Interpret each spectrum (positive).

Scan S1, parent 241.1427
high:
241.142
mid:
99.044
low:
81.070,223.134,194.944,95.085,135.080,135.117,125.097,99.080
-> Ion formula probably C13H21O4+. A better scan would help confirm this. (p = 0.82). Retention time: 8.4 min.
Fragment ions: 81.070: C6H9+; 95.085: C7H11+; 99.044: C5H7O2+; 99.080: C6H11O+; 135.080: C9H11O+; 135.117: C10H15+; 223.134: C13H19O3+ (H2O lost); 241.142: C13H21O4+ precursor

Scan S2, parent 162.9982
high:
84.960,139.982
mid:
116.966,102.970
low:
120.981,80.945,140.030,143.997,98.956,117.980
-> Likely inorganic or metal-containing ion. A better scan would help confirm this. (p = 0.78). Retention time: 8.4 min.

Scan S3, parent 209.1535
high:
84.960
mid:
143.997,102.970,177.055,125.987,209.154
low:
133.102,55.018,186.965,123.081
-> Ion C13H21O2+, likely [M+H]+ of C13H20O2; structure open. Much of the strong signal is not assigned to this ion. Retention time: 8.4 min.

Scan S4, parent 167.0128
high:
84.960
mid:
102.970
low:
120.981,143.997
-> Likely inorganic or metal-containing ion. (p = 0.80). Retention time: 8.5 min.

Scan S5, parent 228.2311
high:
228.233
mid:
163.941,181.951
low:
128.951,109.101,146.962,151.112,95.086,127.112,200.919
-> Ion formula probably C14H30NO+. A better scan would help confirm this. Retention time: 8.5 min.

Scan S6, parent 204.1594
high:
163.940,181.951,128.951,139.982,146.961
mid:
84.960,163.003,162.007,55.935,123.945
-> Ion formula probably C10H22NO3+. Much of the strong signal is not assigned to this ion. Retention time: 8.5 min.

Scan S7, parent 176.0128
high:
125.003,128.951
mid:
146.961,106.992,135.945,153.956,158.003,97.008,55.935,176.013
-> Neutral losses: H2O to 158.003. Retention time: 8.5 min.

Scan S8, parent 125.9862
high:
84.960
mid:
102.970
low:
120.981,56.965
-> Probably not a sample metabolite as such: calcium adduct ion, CaC3H4NO2+. (p = 0.65). Retention time: 8.5 min.

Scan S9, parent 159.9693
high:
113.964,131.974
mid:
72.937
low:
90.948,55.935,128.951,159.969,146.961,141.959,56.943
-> Likely inorganic or metal-containing ion. (p = 0.80). Retention time: 8.5 min.

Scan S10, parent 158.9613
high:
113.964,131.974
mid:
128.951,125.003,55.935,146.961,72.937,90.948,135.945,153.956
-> Likely inorganic or metal-containing ion. (p = 0.80). Retention time: 8.5 min.

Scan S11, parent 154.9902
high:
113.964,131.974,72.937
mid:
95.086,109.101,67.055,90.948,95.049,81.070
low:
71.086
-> Probably not a sample metabolite as such: iron adduct ion, FeC4H7N2O+. (p = 0.95). Retention time: 8.5 min.

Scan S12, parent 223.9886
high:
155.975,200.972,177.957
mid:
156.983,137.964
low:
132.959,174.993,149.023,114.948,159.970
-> Likely inorganic or metal-containing ion. (p = 0.80). Retention time: 8.5 min.

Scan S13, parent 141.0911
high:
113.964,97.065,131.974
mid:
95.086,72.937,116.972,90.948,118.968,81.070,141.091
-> Composition C8H13O2+; not identified further. Much of the strong signal is not assigned to this ion. Retention time: 8.5 min.

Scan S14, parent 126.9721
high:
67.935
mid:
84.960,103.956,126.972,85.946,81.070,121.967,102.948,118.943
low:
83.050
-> Probably not a sample metabolite as such: chromium adduct ion, CrC2H5NO2+. (p = 0.77). Retention time: 8.5 min.

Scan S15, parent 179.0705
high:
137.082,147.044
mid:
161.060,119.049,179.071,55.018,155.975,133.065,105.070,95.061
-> Composition C10H11O3+; not identified further. (p = 1.00). Retention time: 8.5 min.
Fragment ions: 55.018: C3H3O+; 105.070: C8H9+ (C2H2O3 lost); 119.049: C8H7O+ (C2H4O2 lost); 133.065: C9H9O+ (CH2O2 lost); 147.044: C9H7O2+ (CH4O lost); 161.060: C10H9O2+ (H2O lost); 179.071: C10H11O3+ precursor

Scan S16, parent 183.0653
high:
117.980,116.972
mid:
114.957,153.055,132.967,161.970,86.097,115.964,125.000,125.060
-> Neutral losses: CH2O to 153.055. Retention time: 8.5 min.

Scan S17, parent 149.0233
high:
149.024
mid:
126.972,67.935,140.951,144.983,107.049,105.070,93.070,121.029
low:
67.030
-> Composition C8H5O3+; not identified further. A better scan would help confirm this. Much of the strong signal is not assigned to this ion. Retention time: 8.5 min.

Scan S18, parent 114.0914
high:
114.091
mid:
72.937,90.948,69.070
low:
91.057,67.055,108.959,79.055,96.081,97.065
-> Composition C6H12NO+; not identified further. Retention time: 8.5 min.

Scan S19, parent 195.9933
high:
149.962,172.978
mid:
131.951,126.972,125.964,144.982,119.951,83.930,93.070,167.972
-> Likely inorganic or metal-containing ion. (p = 0.80). Retention time: 8.6 min.

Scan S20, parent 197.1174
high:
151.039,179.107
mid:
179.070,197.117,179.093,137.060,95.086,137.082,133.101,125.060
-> Composition C11H17O3+; not identified further. (p = 1.00). Retention time: 8.6 min.
Fragment ions: 95.086: C7H11+; 125.060: C7H9O2+ (C4H8O lost); 137.060: C8H9O2+ (C3H8O lost); 179.107: C11H15O2+ (H2O lost); 197.117: C11H17O3+ precursor
Ranked candidates for C11H16O3 [M+H]+: 0.10 Loliolide, CC1(C)CC(O)CC2(C)OC(=O)C=C12; 0.90 other

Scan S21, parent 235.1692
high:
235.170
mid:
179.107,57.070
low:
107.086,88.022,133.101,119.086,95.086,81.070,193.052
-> [M+H]+ of C15H22O2; probably 3,5-Ditert-butyl-4-hydroxybenzaldehyde, CC(C)(C)c1cc(C=O)cc(C(C)(C)C)c1O or a near isomer. (p = 0.76). Retention time: 8.6 min.
Fragment ions: 57.070: C4H9+; 81.070: C6H9+; 95.086: C7H11+; 107.086: C8H11+; 119.086: C9H11+; 179.107: C11H15O2+ (C4H8 lost); 235.170: C15H23O2+ precursor
Ranked candidates for C15H22O2 [M+H]+: 0.38 3,5-Ditert-butyl-4-hydroxybenzaldehyde, CC(C)(C)c1cc(C=O)cc(C(C)(C)C)c1O; 0.09 3,5-Di-tert-butylsalicylaldehyde, CC(C)(C)c1cc(C=O)c(O)c(C(C)(C)C)c1; 0.53 other

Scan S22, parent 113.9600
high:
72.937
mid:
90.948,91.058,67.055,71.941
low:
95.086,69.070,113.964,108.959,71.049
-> Likely inorganic or metal-containing ion. A better scan would help confirm this. (p = 0.75). Retention time: 8.6 min.

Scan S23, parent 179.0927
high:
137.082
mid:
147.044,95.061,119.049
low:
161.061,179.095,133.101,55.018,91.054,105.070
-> Ion C8H11N4O+, likely [M+H]+ of C8H10N4O; structure open. A better scan would help confirm this. (p = 0.85). Retention time: 8.6 min.
Fragment ions: 55.018: C3H3O+; 95.061: C5H7N2+ (C3H4N2O lost); 137.082: C6H9N4+ (C2H2O lost); 179.095: C8H11N4O+ precursor

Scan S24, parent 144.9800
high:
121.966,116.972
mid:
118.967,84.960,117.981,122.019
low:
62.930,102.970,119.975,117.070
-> Likely inorganic or metal-containing ion. (p = 0.80). Retention time: 8.6 min.

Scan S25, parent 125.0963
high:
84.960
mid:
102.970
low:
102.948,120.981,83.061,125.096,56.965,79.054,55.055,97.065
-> Ion C8H13O+, likely [M+H]+ of C8H12O; structure open. Much of the strong signal is not assigned to this ion. Retention time: 8.6 min.

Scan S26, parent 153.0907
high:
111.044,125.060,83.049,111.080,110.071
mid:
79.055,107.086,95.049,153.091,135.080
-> Ion formula probably C9H13O2+. (p = 0.78). Retention time: 8.6 min.
Fragment ions: 79.055: C6H7+ (C3H6O2 lost); 83.049: C5H7O+ (C4H6O lost); 95.049: C6H7O+ (C3H6O lost); 107.086: C8H11+ (CH2O2 lost); 111.044: C6H7O2+ (C3H6 lost); 111.080: C7H11O+ (C2H2O lost); 125.060: C7H9O2+ (C2H4 lost); 135.080: C9H11O+ (H2O lost); 153.091: C9H13O2+ precursor

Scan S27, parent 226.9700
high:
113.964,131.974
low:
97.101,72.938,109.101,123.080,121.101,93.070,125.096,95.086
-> Probably not a sample metabolite as such: iron adduct ion, FeC7H9NO2S+. (p = 0.55). Retention time: 8.7 min.

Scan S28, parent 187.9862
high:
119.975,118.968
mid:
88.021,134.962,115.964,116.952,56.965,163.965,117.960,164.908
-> Likely inorganic or metal-containing ion. (p = 0.80). Retention time: 8.7 min.

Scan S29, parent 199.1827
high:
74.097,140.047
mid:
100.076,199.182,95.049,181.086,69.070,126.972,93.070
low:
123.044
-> Fragments with one fitting formula: 74.097 C4H12N+, 69.070 C5H9+. Retention time: 8.7 min.

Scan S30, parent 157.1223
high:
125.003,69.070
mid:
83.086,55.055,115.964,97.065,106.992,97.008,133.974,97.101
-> Ion C9H17O2+, likely [M+H]+ of C9H16O2; structure open. (p = 0.94). Retention time: 8.7 min.
Fragment ions: 55.055: C4H7+; 69.070: C5H9+ (C4H8O2 lost); 83.086: C6H11+ (C3H6O2 lost); 97.065: C6H9O+ (C3H8O lost); 97.101: C7H13+ (C2H4O2 lost)

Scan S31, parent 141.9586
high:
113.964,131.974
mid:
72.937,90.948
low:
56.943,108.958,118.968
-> Likely inorganic or metal-containing ion. (p = 0.80). Retention time: 8.7 min.

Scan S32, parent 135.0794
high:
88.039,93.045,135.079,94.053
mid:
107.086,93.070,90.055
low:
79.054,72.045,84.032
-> Ion formula probably C9H11O+. This spectrum alone may not be enough to confirm it. Much of the strong signal is not assigned to this ion. Retention time: 8.7 min.

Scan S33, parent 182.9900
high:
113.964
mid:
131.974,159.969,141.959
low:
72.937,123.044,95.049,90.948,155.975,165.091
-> Likely inorganic or metal-containing ion. A better scan would help confirm this. (p = 0.78). Retention time: 8.8 min.

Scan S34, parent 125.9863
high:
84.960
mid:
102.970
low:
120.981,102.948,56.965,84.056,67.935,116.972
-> Likely inorganic or metal-containing ion. (p = 0.80). Retention time: 8.8 min.

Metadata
Species: Homo sapiens
MS platform: Q Exactive
Study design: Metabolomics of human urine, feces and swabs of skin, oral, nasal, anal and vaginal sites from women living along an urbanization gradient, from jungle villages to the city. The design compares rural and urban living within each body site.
Sample: method: C18 positive ESI, Q Exactive; clinical group: healthy; material: vagina; extract: ethanol-water (9:1)
Dataset: Amerindians UrbanizationGradient
Keywords: feces, urine, skin, urban
